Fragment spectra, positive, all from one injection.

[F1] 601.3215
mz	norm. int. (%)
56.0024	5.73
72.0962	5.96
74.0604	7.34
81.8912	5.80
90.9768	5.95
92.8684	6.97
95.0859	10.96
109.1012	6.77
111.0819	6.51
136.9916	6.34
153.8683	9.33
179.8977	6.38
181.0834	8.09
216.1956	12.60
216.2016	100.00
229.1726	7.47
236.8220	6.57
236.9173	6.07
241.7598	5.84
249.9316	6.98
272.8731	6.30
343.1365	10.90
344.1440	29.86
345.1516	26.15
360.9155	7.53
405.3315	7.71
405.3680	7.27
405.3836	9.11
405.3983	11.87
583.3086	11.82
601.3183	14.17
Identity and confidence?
Fragments with one fitting formula: 109.1012 C8H13+, 95.0859 C7H11+, 74.0604 C3H8NO+. Formula: undetermined. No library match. RT 785 s.

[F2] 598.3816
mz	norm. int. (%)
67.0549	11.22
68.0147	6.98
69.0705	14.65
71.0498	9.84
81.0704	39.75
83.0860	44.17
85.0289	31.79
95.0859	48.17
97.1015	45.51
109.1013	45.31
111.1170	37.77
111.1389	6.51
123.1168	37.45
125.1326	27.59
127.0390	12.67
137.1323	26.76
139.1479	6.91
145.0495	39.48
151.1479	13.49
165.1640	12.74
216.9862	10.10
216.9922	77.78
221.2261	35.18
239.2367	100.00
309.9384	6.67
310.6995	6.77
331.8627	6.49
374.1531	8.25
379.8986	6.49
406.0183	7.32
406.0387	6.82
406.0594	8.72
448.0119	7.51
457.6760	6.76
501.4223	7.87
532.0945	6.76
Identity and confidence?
Fragments with one fitting formula: 123.1168 C9H15+, 111.1170 C8H15+, 109.1013 C8H13+, 97.1015 C7H13+, 95.0859 C7H11+, 85.0289 C4H5O2+, 83.0860 C6H11+, 81.0704 C6H9+. Formula: undetermined. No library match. RT 779 s.

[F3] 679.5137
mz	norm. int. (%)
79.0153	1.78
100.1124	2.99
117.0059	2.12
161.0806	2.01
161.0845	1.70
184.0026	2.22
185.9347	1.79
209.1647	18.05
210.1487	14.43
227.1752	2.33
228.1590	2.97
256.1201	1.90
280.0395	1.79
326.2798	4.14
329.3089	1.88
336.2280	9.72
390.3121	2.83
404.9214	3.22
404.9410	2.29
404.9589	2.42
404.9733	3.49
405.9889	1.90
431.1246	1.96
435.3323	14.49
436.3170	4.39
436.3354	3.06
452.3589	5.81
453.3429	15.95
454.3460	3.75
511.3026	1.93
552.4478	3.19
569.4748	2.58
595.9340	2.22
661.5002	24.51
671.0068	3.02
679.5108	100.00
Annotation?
Assigned ions: 661.5002 C36H65N6O5+, 453.3429 C24H45N4O4+, 435.3323 C24H43N4O3+, 209.1647 C12H21N2O+. Ion formula probably C36H67N6O6+. Likely class: Lactams. RT 779 s.
Candidates for C36H66N6O6 [M+H]+, with the chance of each: 0.21 O=C1CCCCCNC(=O)CCCCCNC(=O)CCCCCNC(=O)CCCCCNC(=O)CCCCCNC(=O)CCCCCN1; 0.17 O=C1CCCCC(=O)NCCCCCCNC(=O)CCCCC(=O)NCCCCCCNC(=O)CCCCC(=O)NCCCCCCN1; 0.62 none of these

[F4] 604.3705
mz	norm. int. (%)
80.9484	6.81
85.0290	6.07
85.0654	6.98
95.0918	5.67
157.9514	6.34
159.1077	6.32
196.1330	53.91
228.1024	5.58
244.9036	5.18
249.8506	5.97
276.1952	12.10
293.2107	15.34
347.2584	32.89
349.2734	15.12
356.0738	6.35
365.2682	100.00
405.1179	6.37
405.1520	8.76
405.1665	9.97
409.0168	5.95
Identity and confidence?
Candidate ion formulas, none certain: C30H54NO11+ 0.50. Under C30H54NO11+: assigned ions: 365.2682 C22H37O4+, 349.2734 C22H37O3+, 347.2584 C22H35O3+, 293.2107 C18H29O3+, 276.1952 C17H26NO2+, 196.1330 C11H18NO2+. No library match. RT 784 s.

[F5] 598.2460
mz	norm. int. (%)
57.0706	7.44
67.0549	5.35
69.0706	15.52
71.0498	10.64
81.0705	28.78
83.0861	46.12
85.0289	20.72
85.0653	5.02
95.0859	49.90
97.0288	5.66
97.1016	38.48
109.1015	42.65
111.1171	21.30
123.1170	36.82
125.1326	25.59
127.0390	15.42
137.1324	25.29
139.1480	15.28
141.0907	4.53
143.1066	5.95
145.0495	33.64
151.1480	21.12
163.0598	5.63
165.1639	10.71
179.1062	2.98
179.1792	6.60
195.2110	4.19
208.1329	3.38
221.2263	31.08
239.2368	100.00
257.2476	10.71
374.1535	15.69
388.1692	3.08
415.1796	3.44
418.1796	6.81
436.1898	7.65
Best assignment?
Fragments with one fitting formula: 137.1324 C10H17+, 125.1326 C9H17+, 123.1170 C9H15+, 109.1015 C8H13+, 97.1016 C7H13+, 95.0859 C7H11+, 83.0861 C6H11+, 81.0705 C6H9+. Candidate ion formulas, none certain: C23H40N3O15+ 0.16. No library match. RT 775 s.

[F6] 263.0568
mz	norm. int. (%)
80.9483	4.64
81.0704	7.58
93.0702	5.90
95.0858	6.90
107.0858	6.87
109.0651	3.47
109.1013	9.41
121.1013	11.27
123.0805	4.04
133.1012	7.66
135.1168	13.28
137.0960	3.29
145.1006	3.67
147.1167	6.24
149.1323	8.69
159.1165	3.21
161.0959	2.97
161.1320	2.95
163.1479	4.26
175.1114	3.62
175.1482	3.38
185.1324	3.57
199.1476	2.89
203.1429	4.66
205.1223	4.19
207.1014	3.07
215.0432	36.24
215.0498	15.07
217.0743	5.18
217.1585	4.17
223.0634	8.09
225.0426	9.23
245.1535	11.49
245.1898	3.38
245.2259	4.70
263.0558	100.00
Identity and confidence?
Fragments with one fitting formula: 121.1013 C9H13+, 109.1013 C8H13+, 109.0651 C7H9O+, 107.0858 C8H11+, 95.0858 C7H11+, 93.0702 C7H9+, 81.0704 C6H9+. Formula: undetermined. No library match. RT 784 s.

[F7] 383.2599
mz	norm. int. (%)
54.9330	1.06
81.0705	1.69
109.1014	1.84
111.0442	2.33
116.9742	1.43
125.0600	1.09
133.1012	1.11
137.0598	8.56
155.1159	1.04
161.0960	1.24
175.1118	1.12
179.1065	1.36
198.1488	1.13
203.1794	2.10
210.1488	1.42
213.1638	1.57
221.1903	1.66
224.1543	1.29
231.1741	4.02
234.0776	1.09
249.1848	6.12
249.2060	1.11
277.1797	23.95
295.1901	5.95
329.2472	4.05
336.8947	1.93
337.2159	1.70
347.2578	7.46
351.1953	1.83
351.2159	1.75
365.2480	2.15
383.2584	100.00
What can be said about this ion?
Candidate ion formulas, none certain: C25H35O3+ 0.69. Under C25H35O3+: assigned ions: 277.1797 C17H25O3+, 137.0598 C8H9O2+. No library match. RT 785 s.

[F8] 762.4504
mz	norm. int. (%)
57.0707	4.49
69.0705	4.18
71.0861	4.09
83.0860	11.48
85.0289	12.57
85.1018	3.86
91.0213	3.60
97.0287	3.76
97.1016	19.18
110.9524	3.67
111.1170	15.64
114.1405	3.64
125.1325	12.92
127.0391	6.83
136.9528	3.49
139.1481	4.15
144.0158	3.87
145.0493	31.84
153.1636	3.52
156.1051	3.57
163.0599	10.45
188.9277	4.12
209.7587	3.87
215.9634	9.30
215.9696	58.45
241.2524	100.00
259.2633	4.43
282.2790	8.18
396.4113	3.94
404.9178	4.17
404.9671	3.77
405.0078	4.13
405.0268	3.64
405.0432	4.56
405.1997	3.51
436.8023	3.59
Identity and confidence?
Fragments with one fitting formula: 127.0391 C6H7O3+, 125.1325 C9H17+, 111.1170 C8H15+, 97.1016 C7H13+, 85.0289 C4H5O2+, 83.0860 C6H11+. Formula: undetermined. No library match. RT 780 s.

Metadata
Organism or sample type: Euploea core
MS platform: Q Exactive
Study design: Untargeted metabolomics of a gut segment (midgut, MG1) from the butterfly Euploea core.
Dataset: Euploeacore ECMG1gutsegment untargeted mzxml
Repository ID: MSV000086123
